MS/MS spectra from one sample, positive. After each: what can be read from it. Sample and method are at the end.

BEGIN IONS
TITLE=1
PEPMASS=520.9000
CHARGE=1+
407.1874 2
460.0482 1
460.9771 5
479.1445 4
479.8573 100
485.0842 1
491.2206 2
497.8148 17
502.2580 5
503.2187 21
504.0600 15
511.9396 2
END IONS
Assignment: Likely inorganic or metal-containing ion. A better scan would help confirm this. Retention 5.7 min.

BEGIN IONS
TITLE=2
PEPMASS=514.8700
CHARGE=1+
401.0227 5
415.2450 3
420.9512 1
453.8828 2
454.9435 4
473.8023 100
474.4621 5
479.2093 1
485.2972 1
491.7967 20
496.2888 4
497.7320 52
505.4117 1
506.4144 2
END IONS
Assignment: Likely inorganic or metal-containing ion. A better scan would help confirm this. Retention 5.7 min.

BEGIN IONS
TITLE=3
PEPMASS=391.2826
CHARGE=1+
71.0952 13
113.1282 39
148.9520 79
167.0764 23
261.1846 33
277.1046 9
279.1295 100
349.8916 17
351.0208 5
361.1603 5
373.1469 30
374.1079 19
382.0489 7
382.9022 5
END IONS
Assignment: Ion formula probably C24H39O4+. Much of the strong signal is not assigned to this ion. Retention 5.8 min.

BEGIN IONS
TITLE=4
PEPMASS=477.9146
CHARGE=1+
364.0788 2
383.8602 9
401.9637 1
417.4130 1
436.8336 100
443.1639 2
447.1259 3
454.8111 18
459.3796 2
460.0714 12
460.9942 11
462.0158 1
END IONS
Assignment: Likely inorganic or metal-containing ion. A better scan would help confirm this. Retention 5.9 min.

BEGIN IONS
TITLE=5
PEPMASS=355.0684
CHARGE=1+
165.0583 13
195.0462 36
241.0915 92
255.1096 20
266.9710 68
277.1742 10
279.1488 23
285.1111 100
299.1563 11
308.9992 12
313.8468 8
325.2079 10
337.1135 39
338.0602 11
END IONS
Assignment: Likely siloxane background ion. A better scan would help confirm this. Retention 5.9 min.

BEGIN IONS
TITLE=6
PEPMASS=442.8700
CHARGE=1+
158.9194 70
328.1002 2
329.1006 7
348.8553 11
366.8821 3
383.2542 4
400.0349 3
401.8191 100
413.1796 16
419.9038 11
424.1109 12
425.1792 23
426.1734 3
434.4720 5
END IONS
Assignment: Likely inorganic or metal-containing ion. A better scan would help confirm this. Retention 6.0 min.

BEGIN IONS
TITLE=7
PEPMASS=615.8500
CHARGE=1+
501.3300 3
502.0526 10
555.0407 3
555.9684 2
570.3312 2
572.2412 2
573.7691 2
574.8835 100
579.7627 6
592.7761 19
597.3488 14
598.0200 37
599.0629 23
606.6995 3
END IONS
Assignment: Likely inorganic or metal-containing ion. A better scan would help confirm this. Retention 6.1 min.

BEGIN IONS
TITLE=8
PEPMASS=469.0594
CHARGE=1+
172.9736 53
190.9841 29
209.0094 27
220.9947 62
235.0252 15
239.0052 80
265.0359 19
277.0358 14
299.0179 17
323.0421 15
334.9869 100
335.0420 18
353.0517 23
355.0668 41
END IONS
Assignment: Likely metal adduct ion. Retention 6.1 min.

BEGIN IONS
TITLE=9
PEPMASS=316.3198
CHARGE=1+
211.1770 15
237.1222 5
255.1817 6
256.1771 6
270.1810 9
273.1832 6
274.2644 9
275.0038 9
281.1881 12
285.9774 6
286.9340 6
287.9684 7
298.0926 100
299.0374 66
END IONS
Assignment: Ion formula probably C19H42NO2+. Much of the strong signal is not assigned to this ion. Retention 6.2 min.

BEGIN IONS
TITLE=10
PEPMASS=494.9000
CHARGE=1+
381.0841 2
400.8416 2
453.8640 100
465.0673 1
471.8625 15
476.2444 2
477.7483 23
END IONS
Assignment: Likely inorganic or metal-containing ion. A better scan would help confirm this. Retention 6.3 min.

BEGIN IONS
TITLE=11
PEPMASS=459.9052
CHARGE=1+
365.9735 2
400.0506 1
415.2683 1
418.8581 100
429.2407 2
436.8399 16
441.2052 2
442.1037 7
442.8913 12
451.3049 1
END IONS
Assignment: Likely inorganic or metal-containing ion. A better scan would help confirm this. Retention 6.4 min.

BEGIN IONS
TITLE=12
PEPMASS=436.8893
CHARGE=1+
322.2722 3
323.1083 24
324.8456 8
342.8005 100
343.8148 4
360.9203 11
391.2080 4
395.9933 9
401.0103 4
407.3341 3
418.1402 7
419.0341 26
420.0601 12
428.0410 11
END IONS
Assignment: Likely inorganic or metal-containing ion. A better scan would help confirm this. Retention 6.4 min.

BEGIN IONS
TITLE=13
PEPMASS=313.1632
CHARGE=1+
195.0787 100 C14H11O+
195.8608 1
205.0667 1
237.0907 4
239.1040 1
252.9718 1
255.1120 18
257.1673 1
267.1914 1
271.0851 2
295.0438 33
296.1268 1
END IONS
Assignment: Ion formula probably C16H25O6+. A better scan would help confirm this. Retention 6.5 min.

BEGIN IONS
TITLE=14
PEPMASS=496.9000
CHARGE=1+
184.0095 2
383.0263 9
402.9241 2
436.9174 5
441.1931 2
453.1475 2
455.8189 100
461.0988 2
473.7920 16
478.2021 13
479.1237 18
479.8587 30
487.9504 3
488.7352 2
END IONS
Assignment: Likely inorganic or metal-containing ion. A better scan would help confirm this. Retention 6.5 min.

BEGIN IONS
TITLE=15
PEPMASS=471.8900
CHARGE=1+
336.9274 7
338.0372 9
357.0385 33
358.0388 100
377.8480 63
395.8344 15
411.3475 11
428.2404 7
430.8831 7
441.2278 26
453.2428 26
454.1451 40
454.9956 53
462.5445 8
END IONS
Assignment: Likely inorganic or metal-containing ion. A better scan would help confirm this. Retention 6.6 min.

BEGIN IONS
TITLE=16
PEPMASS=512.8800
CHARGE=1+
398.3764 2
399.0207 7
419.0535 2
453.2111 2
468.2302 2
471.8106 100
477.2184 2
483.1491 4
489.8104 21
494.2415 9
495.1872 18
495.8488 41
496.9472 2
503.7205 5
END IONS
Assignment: Likely inorganic or metal-containing ion. A better scan would help confirm this. Retention 6.6 min.

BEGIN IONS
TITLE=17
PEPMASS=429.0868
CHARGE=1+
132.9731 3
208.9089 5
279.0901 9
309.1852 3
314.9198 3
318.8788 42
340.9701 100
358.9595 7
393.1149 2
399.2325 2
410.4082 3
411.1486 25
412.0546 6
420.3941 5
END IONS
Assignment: Likely siloxane background ion. A better scan would help confirm this. Retention 6.8 min.

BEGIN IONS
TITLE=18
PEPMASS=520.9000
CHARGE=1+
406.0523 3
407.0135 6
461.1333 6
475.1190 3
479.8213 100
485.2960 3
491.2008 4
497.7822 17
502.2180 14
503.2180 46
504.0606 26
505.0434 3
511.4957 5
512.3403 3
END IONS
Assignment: Likely inorganic or metal-containing ion. A better scan would help confirm this. Retention 6.8 min.

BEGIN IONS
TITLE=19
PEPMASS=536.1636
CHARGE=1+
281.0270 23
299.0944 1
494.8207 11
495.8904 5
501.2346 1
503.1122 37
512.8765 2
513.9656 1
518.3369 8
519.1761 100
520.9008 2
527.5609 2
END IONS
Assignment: Likely siloxane background ion. A better scan would help confirm this. Retention 6.9 min.

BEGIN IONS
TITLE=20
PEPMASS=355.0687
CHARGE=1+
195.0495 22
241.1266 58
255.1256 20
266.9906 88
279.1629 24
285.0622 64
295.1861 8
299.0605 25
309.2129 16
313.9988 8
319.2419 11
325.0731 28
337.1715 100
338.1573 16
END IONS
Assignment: Likely siloxane background ion. A better scan would help confirm this. Retention 6.9 min.

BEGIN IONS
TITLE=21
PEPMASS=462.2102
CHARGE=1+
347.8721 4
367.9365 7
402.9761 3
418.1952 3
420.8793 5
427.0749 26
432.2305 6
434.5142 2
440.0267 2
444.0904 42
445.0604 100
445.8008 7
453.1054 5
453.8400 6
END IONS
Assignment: Ion formula probably C24H32NO8+. Another ion of the same compound would help confirm this. Much of the strong signal is not assigned to this ion. Retention 7.0 min.

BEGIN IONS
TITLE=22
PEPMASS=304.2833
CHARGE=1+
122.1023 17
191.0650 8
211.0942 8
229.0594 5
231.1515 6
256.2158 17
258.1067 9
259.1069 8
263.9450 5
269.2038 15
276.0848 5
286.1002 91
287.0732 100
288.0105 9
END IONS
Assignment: The ion is C17H38NO3+. A better scan would help confirm this. Much of the strong signal is not assigned to this ion. Retention 7.1 min.

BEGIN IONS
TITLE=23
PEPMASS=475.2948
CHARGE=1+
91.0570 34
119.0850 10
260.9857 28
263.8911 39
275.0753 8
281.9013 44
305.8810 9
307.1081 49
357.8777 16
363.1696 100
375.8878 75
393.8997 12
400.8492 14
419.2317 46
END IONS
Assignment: Ion formula probably C28H44O4P+. Retention 7.1 min.

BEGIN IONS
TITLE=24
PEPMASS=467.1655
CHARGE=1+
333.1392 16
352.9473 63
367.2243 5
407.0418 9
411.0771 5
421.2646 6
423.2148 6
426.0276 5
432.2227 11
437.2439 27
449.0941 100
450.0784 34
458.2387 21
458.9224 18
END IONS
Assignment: Ion formula probably C24H28NaO8+. A better scan would help confirm this. Much of the strong signal is not assigned to this ion. Retention 7.1 min.

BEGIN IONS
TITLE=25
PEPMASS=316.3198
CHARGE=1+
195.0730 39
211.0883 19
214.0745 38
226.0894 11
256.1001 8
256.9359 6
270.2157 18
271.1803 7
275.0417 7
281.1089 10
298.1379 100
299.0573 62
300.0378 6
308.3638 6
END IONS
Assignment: Ion formula probably C19H42NO2+. Much of the strong signal is not assigned to this ion. Retention 7.2 min.

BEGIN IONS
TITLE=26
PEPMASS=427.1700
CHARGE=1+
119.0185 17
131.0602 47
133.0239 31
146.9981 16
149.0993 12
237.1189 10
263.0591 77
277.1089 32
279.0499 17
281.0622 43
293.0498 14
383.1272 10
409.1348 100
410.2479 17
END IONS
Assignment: Ion formula probably C22H28NaO7+. A better scan would help confirm this. Much of the strong signal is not assigned to this ion. Retention 7.3 min.

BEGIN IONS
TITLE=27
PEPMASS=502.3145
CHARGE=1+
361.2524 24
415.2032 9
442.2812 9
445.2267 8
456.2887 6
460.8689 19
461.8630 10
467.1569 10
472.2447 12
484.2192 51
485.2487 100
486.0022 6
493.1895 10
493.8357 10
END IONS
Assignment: Ion formula probably C29H44NO6+. A better scan would help confirm this. Much of the strong signal is not assigned to this ion. Retention 7.4 min.

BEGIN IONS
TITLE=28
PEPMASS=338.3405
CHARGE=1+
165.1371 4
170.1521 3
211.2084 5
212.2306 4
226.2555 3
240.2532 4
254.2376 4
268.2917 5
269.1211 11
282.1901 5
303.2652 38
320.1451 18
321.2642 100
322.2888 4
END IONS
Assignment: The ion is C22H44NO+. A better scan would help confirm this. Much of the strong signal is not assigned to this ion. Retention 7.5 min.

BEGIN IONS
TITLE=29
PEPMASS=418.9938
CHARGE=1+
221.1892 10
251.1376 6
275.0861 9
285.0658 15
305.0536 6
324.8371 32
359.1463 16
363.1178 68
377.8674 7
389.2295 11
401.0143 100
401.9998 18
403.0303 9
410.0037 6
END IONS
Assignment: Likely inorganic or metal-containing ion. A better scan would help confirm this. Retention 7.6 min.

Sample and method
Species: Homo sapiens
Acquired on: LTQ Orbitrap Velos
Preparation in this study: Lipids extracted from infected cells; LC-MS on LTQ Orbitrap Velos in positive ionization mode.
Material: cells
Treatment: icSARS-CoV delta ORF6 mutant infection
Time: 60 h post-infection
Dose: MOI 5
Strain: 2B4
Method: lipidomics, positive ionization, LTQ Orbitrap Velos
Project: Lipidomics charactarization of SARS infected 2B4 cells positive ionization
